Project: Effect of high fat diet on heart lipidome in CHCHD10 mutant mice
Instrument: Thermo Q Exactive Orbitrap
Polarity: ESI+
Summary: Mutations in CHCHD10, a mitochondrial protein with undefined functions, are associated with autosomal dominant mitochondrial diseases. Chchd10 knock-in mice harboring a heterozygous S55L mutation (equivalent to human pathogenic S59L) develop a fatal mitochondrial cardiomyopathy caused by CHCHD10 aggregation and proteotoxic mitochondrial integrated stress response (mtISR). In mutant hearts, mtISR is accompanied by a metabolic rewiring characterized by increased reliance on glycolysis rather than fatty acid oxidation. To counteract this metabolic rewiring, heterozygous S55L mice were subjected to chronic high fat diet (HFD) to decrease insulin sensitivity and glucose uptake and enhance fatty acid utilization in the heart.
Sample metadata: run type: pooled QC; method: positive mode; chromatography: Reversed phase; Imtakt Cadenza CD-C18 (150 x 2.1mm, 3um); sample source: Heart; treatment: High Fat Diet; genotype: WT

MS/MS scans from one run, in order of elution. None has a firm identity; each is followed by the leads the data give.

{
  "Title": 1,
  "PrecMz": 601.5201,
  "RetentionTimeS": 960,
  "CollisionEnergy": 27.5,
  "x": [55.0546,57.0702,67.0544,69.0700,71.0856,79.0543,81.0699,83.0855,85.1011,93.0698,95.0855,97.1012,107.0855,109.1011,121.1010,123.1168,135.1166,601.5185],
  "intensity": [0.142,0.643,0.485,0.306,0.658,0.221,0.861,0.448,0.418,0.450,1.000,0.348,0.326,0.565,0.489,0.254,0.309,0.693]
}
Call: Best ion formula, uncertain: C39H69O4+.
Peak formulas, by exact mass: 55.0546: C4H7+; 57.0702: C4H9+; 67.0544: C5H7+; 69.0700: C5H9+; 71.0856: C5H11+; 79.0543: C6H7+; 81.0699: C6H9+; 83.0855: C6H11+; 85.1011: C6H13+; 93.0698: C7H9+; 95.0855: C7H11+; 97.1012: C7H13+; 107.0855: C8H11+; 109.1011: C8H13+; 121.1010: C9H13+; 123.1168: C9H15+; 135.1166: C10H15+; 601.5185: C39H69O4+ (precursor)

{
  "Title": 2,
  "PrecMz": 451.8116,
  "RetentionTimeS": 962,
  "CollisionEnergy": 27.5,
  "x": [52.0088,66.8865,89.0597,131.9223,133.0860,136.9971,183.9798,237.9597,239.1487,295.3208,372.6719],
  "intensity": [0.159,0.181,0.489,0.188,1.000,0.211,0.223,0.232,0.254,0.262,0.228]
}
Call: Low-mass fragments fit 133.0860 C6H13O3+, 89.0597 C4H9O2+. Often a marker: 133.0860 (polyethylene glycol unit), 89.0597 (polyethylene glycol unit); isomers are possible.

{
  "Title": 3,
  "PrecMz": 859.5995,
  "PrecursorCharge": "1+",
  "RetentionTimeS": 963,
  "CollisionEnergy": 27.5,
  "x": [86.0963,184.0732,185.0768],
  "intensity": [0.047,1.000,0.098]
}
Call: Likely the lipid PC 42:8 (C50H84NO8P, [M+H]+). The selected precursor is its M+1 isotope peak. Confidence 0.78.

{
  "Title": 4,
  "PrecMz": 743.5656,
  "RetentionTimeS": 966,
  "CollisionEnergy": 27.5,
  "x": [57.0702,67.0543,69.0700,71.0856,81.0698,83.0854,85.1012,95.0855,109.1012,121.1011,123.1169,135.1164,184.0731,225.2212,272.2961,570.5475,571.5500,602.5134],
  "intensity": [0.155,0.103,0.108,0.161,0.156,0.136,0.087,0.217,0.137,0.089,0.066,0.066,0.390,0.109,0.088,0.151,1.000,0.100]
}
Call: Low-mass fragments fit 135.1164 C10H15+, 123.1169 C9H15+, 121.1011 C9H13+, 109.1012 C8H13+, 95.0855 C7H11+, 85.1012 C6H13+, 83.0854 C6H11+, 81.0698 C6H9+, 71.0856 C5H11+, 69.0700 C5H9+, 67.0543 C5H7+, 57.0702 C4H9+.

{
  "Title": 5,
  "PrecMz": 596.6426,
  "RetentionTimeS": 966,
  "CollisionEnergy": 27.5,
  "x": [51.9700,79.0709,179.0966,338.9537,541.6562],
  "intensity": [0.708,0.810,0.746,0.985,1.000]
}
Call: Likely inorganic or metal-containing ion. Confidence 0.65.

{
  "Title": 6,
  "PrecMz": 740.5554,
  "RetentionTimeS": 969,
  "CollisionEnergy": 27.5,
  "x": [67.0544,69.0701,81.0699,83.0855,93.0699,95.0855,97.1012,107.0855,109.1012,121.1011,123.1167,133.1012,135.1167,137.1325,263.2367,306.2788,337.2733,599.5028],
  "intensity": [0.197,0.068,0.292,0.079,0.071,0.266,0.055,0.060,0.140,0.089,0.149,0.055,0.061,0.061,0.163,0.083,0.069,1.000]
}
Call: Best ion formula, uncertain: C42H79NO7P+. A better scan would help confirm this. Confidence 0.81. The spectrum may be mixed.
Peak formulas, by exact mass: 67.0544: C5H7+; 69.0701: C5H9+; 81.0699: C6H9+; 83.0855: C6H11+; 93.0699: C7H9+; 95.0855: C7H11+; 97.1012: C7H13+; 107.0855: C8H11+; 109.1012: C8H13+; 121.1011: C9H13+; 123.1167: C9H15+; 133.1012: C10H13+; 135.1167: C10H15+; 137.1325: C10H17+; 263.2367: C18H31O+; 306.2788: C20H36NO+; 337.2733: C21H37O3+; 599.5028: C39H67O4+

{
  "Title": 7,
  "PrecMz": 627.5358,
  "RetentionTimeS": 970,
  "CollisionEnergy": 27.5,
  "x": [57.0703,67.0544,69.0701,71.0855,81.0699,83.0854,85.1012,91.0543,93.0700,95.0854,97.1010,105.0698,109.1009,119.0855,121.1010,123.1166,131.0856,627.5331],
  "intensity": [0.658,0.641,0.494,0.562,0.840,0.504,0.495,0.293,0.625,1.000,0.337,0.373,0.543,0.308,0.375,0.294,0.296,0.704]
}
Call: Ion C41H71O4+, likely [M+H-H2O]+ of C41H72O5; structure open. Class: Glycerolipids. Confidence 0.85.
Peak formulas, by exact mass: 57.0703: C4H9+; 67.0544: C5H7+; 69.0701: C5H9+; 71.0855: C5H11+; 81.0699: C6H9+; 83.0854: C6H11+; 85.1012: C6H13+; 91.0543: C7H7+; 93.0700: C7H9+; 95.0854: C7H11+; 97.1010: C7H13+; 105.0698: C8H9+; 109.1009: C8H13+; 119.0855: C9H11+; 121.1010: C9H13+; 123.1166: C9H15+; 131.0856: C10H11+; 627.5331: C41H71O4+ (precursor)

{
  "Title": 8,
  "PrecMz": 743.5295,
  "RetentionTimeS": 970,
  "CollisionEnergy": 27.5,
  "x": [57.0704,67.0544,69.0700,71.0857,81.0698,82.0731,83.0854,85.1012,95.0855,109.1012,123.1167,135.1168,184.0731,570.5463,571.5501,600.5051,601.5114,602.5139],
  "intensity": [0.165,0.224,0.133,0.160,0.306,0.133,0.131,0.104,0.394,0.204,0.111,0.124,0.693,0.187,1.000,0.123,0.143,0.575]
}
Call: Low-mass fragments fit 135.1168 C10H15+, 123.1167 C9H15+, 109.1012 C8H13+, 95.0855 C7H11+, 85.1012 C6H13+, 83.0854 C6H11+, 81.0698 C6H9+, 71.0857 C5H11+, 69.0700 C5H9+, 67.0544 C5H7+, 57.0704 C4H9+.

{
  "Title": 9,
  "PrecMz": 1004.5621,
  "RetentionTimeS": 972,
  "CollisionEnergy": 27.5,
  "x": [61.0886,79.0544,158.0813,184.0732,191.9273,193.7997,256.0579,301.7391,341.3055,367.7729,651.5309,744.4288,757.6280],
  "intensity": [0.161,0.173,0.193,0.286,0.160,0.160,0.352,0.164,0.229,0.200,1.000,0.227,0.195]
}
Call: Low-mass fragments fit 158.0813 C7H12NO3+, 79.0544 C6H7+.

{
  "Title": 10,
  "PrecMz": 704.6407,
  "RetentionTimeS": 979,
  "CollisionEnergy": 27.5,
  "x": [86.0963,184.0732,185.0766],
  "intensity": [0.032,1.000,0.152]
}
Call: Formula candidates: C45H83N3NaO+, score 0.16. The spectrum may be mixed.

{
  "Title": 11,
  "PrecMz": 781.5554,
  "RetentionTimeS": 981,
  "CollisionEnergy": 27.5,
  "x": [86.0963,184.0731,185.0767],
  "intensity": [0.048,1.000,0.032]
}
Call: Likely the lipid PC 36:5 (C44H78NO8P, [M+H]+). The selected precursor is its M+1 isotope peak. Confidence 0.78.

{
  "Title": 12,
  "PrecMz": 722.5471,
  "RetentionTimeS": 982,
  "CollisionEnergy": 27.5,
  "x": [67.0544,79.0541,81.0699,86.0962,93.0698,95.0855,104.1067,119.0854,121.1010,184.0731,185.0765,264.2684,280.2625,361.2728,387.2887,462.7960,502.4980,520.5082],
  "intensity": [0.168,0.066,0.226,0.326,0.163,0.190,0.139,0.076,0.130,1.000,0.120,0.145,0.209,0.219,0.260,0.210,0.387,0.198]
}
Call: Low-mass fragments fit 121.1010 C9H13+, 119.0854 C9H11+, 104.1067 C5H14NO+, 95.0855 C7H11+, 93.0698 C7H9+, 86.0962 C5H12N+, 81.0699 C6H9+, 79.0541 C6H7+, 67.0544 C5H7+.

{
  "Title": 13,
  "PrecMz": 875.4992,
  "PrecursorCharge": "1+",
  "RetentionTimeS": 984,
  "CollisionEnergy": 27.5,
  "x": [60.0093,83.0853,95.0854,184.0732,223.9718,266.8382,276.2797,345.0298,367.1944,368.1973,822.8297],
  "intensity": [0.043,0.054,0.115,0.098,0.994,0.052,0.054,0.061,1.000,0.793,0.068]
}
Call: Low-mass fragments fit 95.0854 C7H11+, 83.0853 C6H11+.

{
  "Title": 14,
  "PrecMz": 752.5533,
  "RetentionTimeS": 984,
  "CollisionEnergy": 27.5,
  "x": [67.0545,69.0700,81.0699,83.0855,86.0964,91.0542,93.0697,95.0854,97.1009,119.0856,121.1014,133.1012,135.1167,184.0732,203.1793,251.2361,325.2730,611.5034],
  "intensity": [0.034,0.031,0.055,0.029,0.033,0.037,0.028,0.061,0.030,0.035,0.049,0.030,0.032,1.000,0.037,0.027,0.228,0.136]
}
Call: Low-mass fragments fit 95.0854 C7H11+, 81.0699 C6H9+. The spectrum may be mixed.

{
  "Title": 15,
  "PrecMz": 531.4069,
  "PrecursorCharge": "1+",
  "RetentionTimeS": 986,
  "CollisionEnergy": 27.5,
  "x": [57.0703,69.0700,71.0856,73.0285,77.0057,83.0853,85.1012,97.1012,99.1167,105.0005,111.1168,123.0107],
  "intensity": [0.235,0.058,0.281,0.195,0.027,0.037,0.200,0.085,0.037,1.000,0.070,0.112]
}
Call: Likely CCCCCCCCCCCCOC(=O)CCSCCC(=O)OCCCCCCC(O)CCCCC or a close isomer (C30H58O5S, [M+H]+). Class: Carboxylic acids and derivatives. Confidence 0.87.
Peak formulas, by exact mass: 57.0703: C4H9+; 69.0700: C5H9+; 71.0856: C5H11+; 73.0285: C3H5O2+; 85.1012: C6H13+; 97.1012: C7H13+; 105.0005: C3H5O2S+; 111.1168: C8H15+; 123.0107: C3H7O3S+
Candidates for C30H58O5S [M+H]+, with the chance of each: Didodecyl 3,3'-sulphinylbispropionate, CCCCCCCCCCCCOC(=O)CC[S+]([O-])CCC(=O)OCCCCCCCCCCCC 0.30; CCCCCCCCCCCCOC(=O)CCSCCC(=O)OCCCCCCC(O)CCCCC 0.05; CCCCCCCCCCCCOC(=O)CCSCC(O)C(=O)OCCCCCCCCCCCC 0.04; CC(C)CCCCCCCCCOC(=O)CC[S+]([O-])CCC(=O)OCCCCCCCCCC(C)C (in silico) 0.03; CCCCCCCCCCCCOC(=O)CCSCCC(=O)OCCCCCCCCCCCCO (in silico) 0.03; something else 0.55

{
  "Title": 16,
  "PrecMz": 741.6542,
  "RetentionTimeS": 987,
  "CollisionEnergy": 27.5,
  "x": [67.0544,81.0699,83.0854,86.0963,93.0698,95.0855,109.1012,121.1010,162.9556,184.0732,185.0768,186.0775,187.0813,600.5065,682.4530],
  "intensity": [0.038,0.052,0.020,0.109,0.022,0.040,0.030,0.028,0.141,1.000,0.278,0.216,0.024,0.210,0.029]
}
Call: Low-mass fragments fit 86.0963 C5H12N+, 81.0699 C6H9+. The spectrum may be mixed.

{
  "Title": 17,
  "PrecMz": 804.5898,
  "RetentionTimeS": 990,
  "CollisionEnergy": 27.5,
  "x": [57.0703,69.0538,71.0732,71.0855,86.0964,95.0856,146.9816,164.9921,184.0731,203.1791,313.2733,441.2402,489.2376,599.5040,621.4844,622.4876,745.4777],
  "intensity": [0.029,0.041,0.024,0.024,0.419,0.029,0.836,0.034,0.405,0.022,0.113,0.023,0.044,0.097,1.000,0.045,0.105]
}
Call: Ion C47H83NO7P+, likely [M+H]+ of C47H82NO7P; structure open. A better scan would help confirm this. Confidence 0.90. The spectrum may be mixed.
Peak formulas, by exact mass: 86.0964: C5H12N+; 313.2733: C19H37O3+; 599.5040: C39H67O4+; 621.4844: C34H70O7P+

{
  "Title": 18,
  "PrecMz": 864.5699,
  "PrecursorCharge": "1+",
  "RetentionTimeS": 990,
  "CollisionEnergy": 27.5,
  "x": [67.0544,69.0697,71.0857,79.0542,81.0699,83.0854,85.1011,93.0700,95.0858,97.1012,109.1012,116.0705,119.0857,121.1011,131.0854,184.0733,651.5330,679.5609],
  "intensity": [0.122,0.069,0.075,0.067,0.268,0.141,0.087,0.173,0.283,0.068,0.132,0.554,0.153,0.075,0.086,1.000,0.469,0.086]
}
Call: Ion C48H83NO10P+, likely [M+H]+ of C48H82NO10P; structure open. Confidence 0.81.
Peak formulas, by exact mass: 67.0544: C5H7+; 69.0697: C5H9+; 71.0857: C5H11+; 79.0542: C6H7+; 81.0699: C6H9+; 83.0854: C6H11+; 85.1011: C6H13+; 93.0700: C7H9+; 95.0858: C7H11+; 97.1012: C7H13+; 109.1012: C8H13+; 116.0705: C5H10NO2+; 119.0857: C9H11+; 121.1011: C9H13+; 131.0854: C10H11+

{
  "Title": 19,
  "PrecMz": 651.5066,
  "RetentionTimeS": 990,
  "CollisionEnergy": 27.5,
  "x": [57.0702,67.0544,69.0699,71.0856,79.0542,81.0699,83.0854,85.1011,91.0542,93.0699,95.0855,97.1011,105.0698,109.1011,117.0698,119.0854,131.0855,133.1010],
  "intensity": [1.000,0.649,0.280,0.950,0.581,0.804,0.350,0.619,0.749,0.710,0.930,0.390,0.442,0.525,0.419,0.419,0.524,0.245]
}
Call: Low-mass fragments fit 133.1010 C10H13+, 131.0855 C10H11+, 119.0854 C9H11+, 117.0698 C9H9+, 109.1011 C8H13+, 105.0698 C8H9+, 97.1011 C7H13+, 95.0855 C7H11+, 93.0699 C7H9+, 91.0542 C7H7+, 85.1011 C6H13+, 83.0854 C6H11+, 81.0699 C6H9+, 79.0542 C6H7+, 71.0856 C5H11+, 69.0699 C5H9+, 67.0544 C5H7+, 57.0702 C4H9+. Often a marker: 91.0542 (benzyl or tropylium); isomers are possible. The spectrum may be mixed.

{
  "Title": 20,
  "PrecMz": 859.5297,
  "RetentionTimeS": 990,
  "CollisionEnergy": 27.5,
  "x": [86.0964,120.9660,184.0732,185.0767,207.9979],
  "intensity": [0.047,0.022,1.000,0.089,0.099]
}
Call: Ion formula C46H78NNaO10P+; adduct and structure open. Class: Glycerophospholipids. The selected precursor is its M+1 isotope peak. Confidence 0.92. The spectrum may be mixed.

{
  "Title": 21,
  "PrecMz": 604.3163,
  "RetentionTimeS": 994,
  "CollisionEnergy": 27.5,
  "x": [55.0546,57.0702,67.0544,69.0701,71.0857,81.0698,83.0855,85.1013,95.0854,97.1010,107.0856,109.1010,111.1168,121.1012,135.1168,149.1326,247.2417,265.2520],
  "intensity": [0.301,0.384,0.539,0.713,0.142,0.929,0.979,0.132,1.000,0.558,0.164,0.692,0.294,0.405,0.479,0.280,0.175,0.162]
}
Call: Formula candidates: C25H50NO15+, score 0.62. Top candidate: [M+NH4]+ of C25H46O15. Under C25H50NO15+: fragment formulas: 265.2520 C18H33O+, 247.2417 C18H31+, 149.1326 C11H17+, 135.1168 C10H15+, 121.1012 C9H13+, 111.1168 C8H15+, 109.1010 C8H13+, 107.0856 C8H11+, 97.1010 C7H13+, 95.0854 C7H11+, 85.1013 C6H13+, 83.0855 C6H11+, 81.0698 C6H9+, 71.0857 C5H11+, 69.0701 C5H9+, 67.0544 C5H7+, 57.0702 C4H9+, 55.0546 C4H7+.

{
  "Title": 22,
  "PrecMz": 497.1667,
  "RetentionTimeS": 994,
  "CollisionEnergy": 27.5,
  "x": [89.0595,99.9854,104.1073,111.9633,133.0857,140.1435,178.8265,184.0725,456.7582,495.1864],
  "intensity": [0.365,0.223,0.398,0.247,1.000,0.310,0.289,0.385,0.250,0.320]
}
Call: Low-mass fragments fit 140.1435 C9H18N+, 133.0857 C6H13O3+, 104.1073 C5H14NO+, 89.0595 C4H9O2+. Often a marker: 133.0857 (polyethylene glycol unit), 104.1073 (choline), 89.0595 (polyethylene glycol unit); isomers are possible.

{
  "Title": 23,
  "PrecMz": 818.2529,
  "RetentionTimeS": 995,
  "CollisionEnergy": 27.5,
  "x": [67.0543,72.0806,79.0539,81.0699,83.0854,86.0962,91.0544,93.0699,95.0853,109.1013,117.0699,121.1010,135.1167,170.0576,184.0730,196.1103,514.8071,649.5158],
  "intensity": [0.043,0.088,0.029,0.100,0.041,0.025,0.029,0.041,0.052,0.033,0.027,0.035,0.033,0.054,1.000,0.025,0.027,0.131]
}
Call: Low-mass fragments fit 95.0853 C7H11+, 81.0699 C6H9+, 72.0806 C4H10N+.

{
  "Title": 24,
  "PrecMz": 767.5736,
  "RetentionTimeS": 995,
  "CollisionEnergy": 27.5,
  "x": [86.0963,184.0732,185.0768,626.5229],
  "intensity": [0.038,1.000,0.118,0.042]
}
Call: Ion formula C44H81NO7P+; adduct and structure open. Class: Glycerophospholipids. The selected precursor is its M+1 isotope peak. Confidence 0.97.

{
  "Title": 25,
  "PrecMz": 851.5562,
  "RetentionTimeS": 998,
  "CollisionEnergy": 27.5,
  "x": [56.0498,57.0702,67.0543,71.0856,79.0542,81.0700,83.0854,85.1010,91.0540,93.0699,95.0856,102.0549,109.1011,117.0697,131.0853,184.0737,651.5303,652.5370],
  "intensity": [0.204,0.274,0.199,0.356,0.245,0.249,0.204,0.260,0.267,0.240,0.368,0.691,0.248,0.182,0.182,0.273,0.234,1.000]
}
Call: Low-mass fragments fit 131.0853 C10H11+, 117.0697 C9H9+, 109.1011 C8H13+, 102.0549 C4H8NO2+, 95.0856 C7H11+, 93.0699 C7H9+, 91.0540 C7H7+, 85.1010 C6H13+, 83.0854 C6H11+, 81.0700 C6H9+, 79.0542 C6H7+, 71.0856 C5H11+, 67.0543 C5H7+, 57.0702 C4H9+, 56.0498 C3H6N+. Often a marker: 91.0540 (benzyl or tropylium); isomers are possible.
